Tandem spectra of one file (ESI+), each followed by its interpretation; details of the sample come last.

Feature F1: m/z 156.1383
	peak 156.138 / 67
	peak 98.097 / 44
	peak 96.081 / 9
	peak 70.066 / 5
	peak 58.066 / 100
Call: Tentatively Triacetonamine, CC1(C)CC(=O)CC(C)(C)N1 (C9H17NO, [M+H]+). (p = 0.66). RT = 19.2 min.
Possible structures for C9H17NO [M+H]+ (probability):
- Triacetonamine, CC1(C)CC(=O)CC(C)(C)N1 66%
- other 34%
Peak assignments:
- 58.066 C3H8N+ (C6H10O lost)
- 70.066 C4H8N+ (C5H10O lost)
- 96.081 C6H10N+ (C3H8O lost)
- 98.097 C6H12N+ (C3H6O lost)
- 156.138 precursor

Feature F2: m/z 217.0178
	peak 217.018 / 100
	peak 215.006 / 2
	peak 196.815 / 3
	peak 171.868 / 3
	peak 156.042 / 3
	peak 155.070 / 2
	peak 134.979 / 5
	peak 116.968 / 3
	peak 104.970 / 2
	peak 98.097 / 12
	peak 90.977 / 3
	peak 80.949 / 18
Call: Reads as inorganic or metal-containing ion. (p = 0.80). RT = 19.2 min

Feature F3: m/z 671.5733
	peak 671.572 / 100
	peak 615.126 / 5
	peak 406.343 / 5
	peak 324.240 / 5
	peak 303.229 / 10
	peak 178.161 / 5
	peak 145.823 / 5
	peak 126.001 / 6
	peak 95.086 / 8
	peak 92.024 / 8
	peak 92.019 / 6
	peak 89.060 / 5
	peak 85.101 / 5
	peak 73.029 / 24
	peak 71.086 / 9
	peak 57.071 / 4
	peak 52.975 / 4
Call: Ion formula probably C45H76NaO2+. This scan alone may not settle the call. (p = 0.69). RT = 19.2 min.
Peak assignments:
- 57.071 C4H9+
- 71.086 C5H11+
- 73.029 C3H5O2+
- 85.101 C6H13+
- 95.086 C7H11+
- 303.229 C18H32NaO2+
- 671.572 precursor

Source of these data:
Organism or sample type: Homo sapiens
Mass spectrometer: Q-Exactive MS
Study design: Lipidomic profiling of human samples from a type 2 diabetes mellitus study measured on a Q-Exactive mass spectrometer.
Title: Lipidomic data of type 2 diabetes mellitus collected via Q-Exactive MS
Keywords: metabolomics
